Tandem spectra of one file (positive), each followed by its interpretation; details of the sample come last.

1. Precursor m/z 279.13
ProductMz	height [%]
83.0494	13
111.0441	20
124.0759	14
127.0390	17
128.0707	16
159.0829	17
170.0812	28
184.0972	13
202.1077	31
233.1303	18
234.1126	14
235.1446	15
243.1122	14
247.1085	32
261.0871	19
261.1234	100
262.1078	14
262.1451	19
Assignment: By mass alone: 128.0707 C6H10NO2+, 127.0390 C6H7O3+, 124.0759 C7H10NO+, 111.0441 C6H7O2+, 83.0494 C5H7O+. Eluted at 138 s.

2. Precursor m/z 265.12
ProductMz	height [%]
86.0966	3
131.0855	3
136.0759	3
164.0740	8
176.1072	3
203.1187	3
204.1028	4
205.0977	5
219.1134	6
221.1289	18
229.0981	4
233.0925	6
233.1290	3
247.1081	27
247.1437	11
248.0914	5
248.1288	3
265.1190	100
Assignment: By mass alone: 136.0759 C8H10NO+, 131.0855 C10H11+, 86.0966 C5H12N+. Eluted at 140 s.

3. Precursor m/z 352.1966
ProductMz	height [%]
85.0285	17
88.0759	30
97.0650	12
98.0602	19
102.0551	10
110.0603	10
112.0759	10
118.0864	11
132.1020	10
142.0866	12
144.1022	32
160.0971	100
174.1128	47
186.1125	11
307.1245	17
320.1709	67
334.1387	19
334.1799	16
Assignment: By mass alone: 174.1128 C8H16NO3+, 160.0971 C7H14NO3+, 144.1022 C7H14NO2+, 142.0866 C7H12NO2+, 132.1020 C6H14NO2+, 118.0864 C5H12NO2+, 112.0759 C6H10NO+, 110.0603 C6H8NO+, 102.0551 C4H8NO2+, 98.0602 C5H8NO+, 97.0650 C6H9O+, 88.0759 C4H10NO+, 85.0285 C4H5O2+. Eluted at 138 s.

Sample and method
Source given for the study: environmental samples
MS platform: Q Exactive
Study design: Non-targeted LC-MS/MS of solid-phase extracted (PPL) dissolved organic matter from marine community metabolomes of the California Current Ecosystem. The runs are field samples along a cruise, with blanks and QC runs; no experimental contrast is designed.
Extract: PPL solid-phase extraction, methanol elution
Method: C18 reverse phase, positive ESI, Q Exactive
Material: seawater dissolved organic matter
Latitude and longitude as deposited: 34.85 N, 121.44 W
Dataset: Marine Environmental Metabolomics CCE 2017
